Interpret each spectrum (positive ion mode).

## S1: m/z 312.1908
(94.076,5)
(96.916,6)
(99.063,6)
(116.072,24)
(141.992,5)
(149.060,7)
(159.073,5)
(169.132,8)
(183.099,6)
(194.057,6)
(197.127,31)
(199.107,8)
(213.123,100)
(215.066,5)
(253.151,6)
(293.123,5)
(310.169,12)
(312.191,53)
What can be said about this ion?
[M+H]+ of C15H25N3O4; a weak lead is Val-pro-pro, CC(C)C(N)C(=O)N1CCCC1C(=O)N1CCCC1C(=O)O or something close to it. Confidence 0.53. tR 0.6 min.
Possible structures for C15H25N3O4 [M+H]+ (probability): 0.53 Val-pro-pro, CC(C)C(N)C(=O)N1CCCC1C(=O)N1CCCC1C(=O)O; 0.47 not listed
Peak formulas, by exact mass: 149.060 C9H9O2+; 199.107 C9H15N2O3+; 213.123 C10H17N2O3+ (loss of C5H9NO); 312.191 C15H26N3O4+ (precursor)

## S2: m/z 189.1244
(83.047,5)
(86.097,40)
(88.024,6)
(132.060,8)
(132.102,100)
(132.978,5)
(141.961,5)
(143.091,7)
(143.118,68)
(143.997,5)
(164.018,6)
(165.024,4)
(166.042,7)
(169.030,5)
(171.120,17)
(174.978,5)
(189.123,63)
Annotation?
Likely Gly-Leu, CC(C)CC(NC(=O)CN)C(=O)O or a close isomer (C8H16N2O3, [M+H]+). A better scan would help confirm this. Confidence 0.74. tR 0.7 min.
Possible structures for C8H16N2O3 [M+H]+ (probability): 0.74 Gly-Leu, CC(C)CC(NC(=O)CN)C(=O)O; 0.03 Gly-Ile, CCC(C)C(NC(=O)CN)C(=O)O; 0.23 not listed
Peak formulas, by exact mass: 86.097 C5H12N+; 132.102 C6H14NO2+ (loss of C2H3NO); 143.118 C7H15N2O+ (loss of CH2O2); 189.123 C8H17N2O3+ (precursor)

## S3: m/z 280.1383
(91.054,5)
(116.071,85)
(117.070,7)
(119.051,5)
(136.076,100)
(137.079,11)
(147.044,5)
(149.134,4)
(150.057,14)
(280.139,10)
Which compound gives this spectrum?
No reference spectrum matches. Ranked ion formulas (unconfirmed): C11H22NO7+, score 0.29; C15H22NO2S+, score 0.27. Fragments with one fitting formula: 117.070 C9H9+, 116.071 C5H10NO2+. tR 0.7 min.

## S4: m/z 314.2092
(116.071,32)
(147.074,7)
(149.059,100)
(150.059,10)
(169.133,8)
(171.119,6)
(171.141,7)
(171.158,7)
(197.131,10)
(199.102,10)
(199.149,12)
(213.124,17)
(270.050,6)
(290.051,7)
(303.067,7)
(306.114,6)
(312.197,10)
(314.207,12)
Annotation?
Tentative composition C15H28N3O4+. This spectrum alone may not be enough to confirm it. Confidence 0.66. tR 1.1 min.
Possible structures for C15H27N3O4 [M+H]+ (probability): 0.33 Pro-Val-Val, CC(C)C(NC(=O)C(NC(=O)C1CCCN1)C(C)C)C(=O)O; 0.03 Val-Pro-Val, CC(C)C(N)C(=O)N1CCCC1C(=O)NC(C(=O)O)C(C)C; 0.64 not listed
Peak formulas, by exact mass: 116.071 C5H10NO2+; 149.059 C9H9O2+; 169.133 C9H17N2O+; 213.124 C10H17N2O3+; 314.207 C15H28N3O4+ (precursor)

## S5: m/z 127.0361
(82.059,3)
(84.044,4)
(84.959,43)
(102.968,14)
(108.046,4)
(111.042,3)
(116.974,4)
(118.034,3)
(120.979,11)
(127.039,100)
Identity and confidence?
Likely inorganic or metal-containing ion. Confidence 0.80. tR 1.2 min.

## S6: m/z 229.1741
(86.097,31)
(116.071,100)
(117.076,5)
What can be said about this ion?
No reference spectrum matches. No formula scored well. Fragments with one fitting formula: 86.097 C5H12N+. tR 1.2 min.

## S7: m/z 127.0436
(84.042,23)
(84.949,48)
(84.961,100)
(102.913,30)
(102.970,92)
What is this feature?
Likely inorganic or metal-containing ion. A better scan would help confirm this. Confidence 0.67. tR 1.2 min.

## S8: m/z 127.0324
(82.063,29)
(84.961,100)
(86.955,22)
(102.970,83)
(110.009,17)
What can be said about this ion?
Likely inorganic or metal-containing ion. A better scan would help confirm this. Confidence 0.57. tR 1.5 min.

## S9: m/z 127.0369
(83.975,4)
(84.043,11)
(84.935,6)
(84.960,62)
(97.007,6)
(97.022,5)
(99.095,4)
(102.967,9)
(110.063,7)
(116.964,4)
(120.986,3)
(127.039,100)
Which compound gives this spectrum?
Likely inorganic or metal-containing ion. Confidence 0.80. tR 1.5 min.

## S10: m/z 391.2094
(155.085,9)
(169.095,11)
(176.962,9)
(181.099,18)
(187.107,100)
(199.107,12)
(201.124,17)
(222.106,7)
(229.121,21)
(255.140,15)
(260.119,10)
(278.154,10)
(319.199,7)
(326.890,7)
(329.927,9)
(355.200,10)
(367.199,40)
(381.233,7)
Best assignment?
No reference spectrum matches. No formula scored well. Fragments with one fitting formula: 155.085 C12H11+. tR 2.0 min.

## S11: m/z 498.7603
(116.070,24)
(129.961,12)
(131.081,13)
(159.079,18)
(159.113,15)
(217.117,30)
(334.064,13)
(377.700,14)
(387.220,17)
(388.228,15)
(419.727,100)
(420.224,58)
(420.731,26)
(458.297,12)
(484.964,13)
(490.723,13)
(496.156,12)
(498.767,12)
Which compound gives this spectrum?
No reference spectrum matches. No formula scored well. Fragments with one fitting formula: 131.081 C5H11N2O2+, 116.070 C5H10NO2+. tR 2.1 min.

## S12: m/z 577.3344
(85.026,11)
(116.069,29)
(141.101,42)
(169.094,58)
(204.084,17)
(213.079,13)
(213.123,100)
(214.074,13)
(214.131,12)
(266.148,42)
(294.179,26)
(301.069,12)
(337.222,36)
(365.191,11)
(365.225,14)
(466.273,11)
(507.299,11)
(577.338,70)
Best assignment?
C28H45N6O7+; most likely C28H44N6O7 as [M+H]+. No structure assigned. Likely class: Polypeptides. A better scan would help confirm this. Confidence 0.90. tR 2.1 min.
Possible structures for C28H44N6O7 [M+H]+ (probability): 0.17 CC(N)C(=O)N1CCCC1C(=O)N1CCCC1C(=O)NC(C(=O)N1CCCC1C(=O)N1CCCC1C(=O)O)C(C)C (in silico); 0.83 not listed
Peak formulas, by exact mass: 213.123 C10H17N2O3+; 214.074 C10H8N5O+; 214.131 C8H16N5O2+; 294.179 C10H24N5O5+; 365.225 C23H29N2O2+; 466.273 C27H36N3O4+; 577.338 C28H45N6O7+ (precursor)

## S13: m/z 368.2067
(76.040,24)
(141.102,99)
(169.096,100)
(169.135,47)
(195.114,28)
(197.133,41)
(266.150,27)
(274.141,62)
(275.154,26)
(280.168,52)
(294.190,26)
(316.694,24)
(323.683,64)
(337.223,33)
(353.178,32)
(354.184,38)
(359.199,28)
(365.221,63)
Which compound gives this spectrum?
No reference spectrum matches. No formula scored well. Fragments with one fitting formula: 169.135 C9H17N2O+, 76.040 C2H6NO2+. tR 2.2 min.

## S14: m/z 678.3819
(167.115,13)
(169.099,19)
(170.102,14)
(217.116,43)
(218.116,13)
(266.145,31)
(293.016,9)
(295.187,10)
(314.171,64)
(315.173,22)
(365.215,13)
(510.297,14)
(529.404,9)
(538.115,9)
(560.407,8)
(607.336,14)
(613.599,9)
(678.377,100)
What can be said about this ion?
C32H52N7O9+; most likely C32H51N7O9 as [M+H]+. No structure assigned. A better scan would help confirm this. Confidence 0.85. tR 2.2 min.
Possible structures for C32H51N7O9 [M+H]+ (probability): 0.16 CC(N)C(=O)N1CCCC1C(=O)N1CCCC1C(=O)NC(C(=O)N1CCCC1C(=O)N1CCCC1C(=O)NC(C(=O)O)C(C)O)C(C)C (in silico); 0.84 not listed
Peak formulas, by exact mass: 167.115 C4H15N4O3+; 169.099 C8H13N2O2+; 266.145 C8H20N5O5+; 607.336 C30H47N4O9+ (loss of C2H5N3); 678.377 C32H52N7O9+ (precursor)

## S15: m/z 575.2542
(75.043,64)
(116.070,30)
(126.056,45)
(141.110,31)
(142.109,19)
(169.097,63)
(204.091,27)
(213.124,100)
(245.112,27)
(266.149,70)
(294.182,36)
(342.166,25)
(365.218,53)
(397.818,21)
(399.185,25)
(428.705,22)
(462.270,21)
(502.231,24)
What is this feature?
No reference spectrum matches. No formula scored well. Fragments with one fitting formula: 116.070 C5H10NO2+, 75.043 C3H7O2+. tR 2.3 min.

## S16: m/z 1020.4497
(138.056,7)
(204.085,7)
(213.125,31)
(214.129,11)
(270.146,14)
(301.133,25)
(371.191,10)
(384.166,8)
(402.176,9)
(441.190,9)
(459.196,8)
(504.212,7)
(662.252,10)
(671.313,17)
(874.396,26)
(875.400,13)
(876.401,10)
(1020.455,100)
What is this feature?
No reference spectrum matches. No formula scored well. Precursor loses C6H10O4 to 874.396. Fragments with one fitting formula: 138.056 C7H8NO2+. tR 2.4 min.

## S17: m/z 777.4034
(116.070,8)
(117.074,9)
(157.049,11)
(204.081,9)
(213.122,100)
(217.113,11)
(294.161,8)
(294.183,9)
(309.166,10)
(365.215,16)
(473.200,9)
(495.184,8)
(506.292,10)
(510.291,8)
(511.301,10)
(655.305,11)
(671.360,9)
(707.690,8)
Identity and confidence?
Tentative composition C39H62NaO14+. This ion alone may not settle the call. Some main peaks are unassigned, so the spectrum may be mixed. tR 2.7 min.

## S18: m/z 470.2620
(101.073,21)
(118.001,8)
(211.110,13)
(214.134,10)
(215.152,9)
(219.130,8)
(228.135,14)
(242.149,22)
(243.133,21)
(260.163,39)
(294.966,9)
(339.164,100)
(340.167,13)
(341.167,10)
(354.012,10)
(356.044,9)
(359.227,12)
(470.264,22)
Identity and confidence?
C26H36N3O5+; most likely C26H35N3O5 as [M+H]+. No structure assigned. A better scan would help confirm this. Confidence 0.87. tR 2.8 min.
Possible structures for C26H35N3O5 [M+H]+ (probability): 0.11 COc1cc(C=CC(=O)NCCCCNCCCNC(=O)CCc2ccc(O)cc2)ccc1O (in silico); 0.06 COc1cc(C=CC(=O)NCCCNCCCCNC(=O)CCc2ccc(O)cc2)ccc1O (in silico); 0.83 not listed
Peak formulas, by exact mass: 211.110 C10H15N2O3+; 214.134 C13H16N3+; 228.135 C10H18N3O3+; 242.149 C11H20N3O3+; 243.133 C11H19N2O4+; 470.264 C26H36N3O5+ (precursor)

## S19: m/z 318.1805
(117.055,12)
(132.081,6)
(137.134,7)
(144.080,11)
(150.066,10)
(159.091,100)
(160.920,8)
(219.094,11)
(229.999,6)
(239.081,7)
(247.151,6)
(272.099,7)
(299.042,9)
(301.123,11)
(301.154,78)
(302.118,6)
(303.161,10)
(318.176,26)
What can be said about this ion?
C17H24N3O3+; most likely C17H23N3O3 as [M+H]+. No structure assigned. Confidence 0.84. tR 2.8 min.
Possible structures for C17H23N3O3 [M+H]+ (probability): 0.23 tryptophylisoleucine, CCC(C)C(NC(=O)C(N)Cc1c[nH]c2ccccc12)C(=O)O; 0.17 CC(C)CC(NC(=O)C(N)Cc1c[nH]c2ccccc12)C(=O)O; 0.60 not listed
Peak formulas, by exact mass: 117.055 C5H9O3+; 132.081 C9H10N+; 144.080 C10H10N+; 150.066 C7H8N3O+; 159.091 C10H11N2+; 301.154 C17H21N2O3+ (loss of NH3)

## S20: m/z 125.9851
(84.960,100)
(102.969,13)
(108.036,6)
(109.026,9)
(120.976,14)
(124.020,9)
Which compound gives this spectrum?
Likely calcium adduct ion: CaC3H4NO2+. Confidence 0.89. tR 2.8 min.

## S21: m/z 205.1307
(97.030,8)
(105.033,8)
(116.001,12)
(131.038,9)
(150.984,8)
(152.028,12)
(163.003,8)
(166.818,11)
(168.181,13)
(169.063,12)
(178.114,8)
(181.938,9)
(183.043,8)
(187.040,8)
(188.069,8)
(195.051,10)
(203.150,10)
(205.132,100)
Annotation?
Ion formula C10H18N2NaO+; adduct and structure open. A better scan would help confirm this. tR 3.0 min.

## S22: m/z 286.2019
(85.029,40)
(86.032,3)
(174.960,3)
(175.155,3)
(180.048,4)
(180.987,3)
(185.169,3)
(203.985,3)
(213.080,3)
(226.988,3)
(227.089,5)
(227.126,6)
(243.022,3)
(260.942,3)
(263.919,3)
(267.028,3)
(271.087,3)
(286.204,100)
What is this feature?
Tentative composition C15H28NO4+. Confidence 0.81. tR 3.1 min.
Peak formulas, by exact mass: 85.029 C4H5O2+; 286.204 C15H28NO4+ (precursor)

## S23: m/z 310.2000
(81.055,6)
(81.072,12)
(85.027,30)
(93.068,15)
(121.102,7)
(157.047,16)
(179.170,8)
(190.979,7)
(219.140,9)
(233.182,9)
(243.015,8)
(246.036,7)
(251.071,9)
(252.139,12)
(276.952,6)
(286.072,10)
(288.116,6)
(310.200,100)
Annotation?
Ion formula C17H28NO4+; adduct and structure open. A better scan would help confirm this. tR 3.4 min.

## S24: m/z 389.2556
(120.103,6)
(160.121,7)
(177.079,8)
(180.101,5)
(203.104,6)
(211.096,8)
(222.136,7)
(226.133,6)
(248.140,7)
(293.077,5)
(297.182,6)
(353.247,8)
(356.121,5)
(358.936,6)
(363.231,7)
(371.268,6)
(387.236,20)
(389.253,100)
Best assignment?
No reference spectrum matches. No formula scored well. Fragments with one fitting formula: 120.103 C5H14NO2+. tR 3.6 min.

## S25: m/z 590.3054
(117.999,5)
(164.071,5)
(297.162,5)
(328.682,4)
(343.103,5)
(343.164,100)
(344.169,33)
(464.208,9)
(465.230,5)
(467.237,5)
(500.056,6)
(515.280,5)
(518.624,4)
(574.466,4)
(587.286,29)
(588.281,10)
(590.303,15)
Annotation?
C33H41N4O6+; most likely C33H40N4O6 as [M+H]+. No structure assigned. The selected precursor is its M+1 isotope peak. Confidence 0.71. tR 3.7 min.

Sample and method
Sample origin: Homo sapiens
Acquired on: impact
Preparation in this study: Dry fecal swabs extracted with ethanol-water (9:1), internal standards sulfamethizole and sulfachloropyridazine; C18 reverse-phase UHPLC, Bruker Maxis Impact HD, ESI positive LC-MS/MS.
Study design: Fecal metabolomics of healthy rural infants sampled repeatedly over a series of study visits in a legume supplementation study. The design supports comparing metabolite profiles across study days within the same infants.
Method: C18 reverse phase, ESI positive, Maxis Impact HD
Time: day 2
Material: feces
Clinical group: healthy
Extract: ethanol-water (9:1)
Title: Malawi Legume Study
Repository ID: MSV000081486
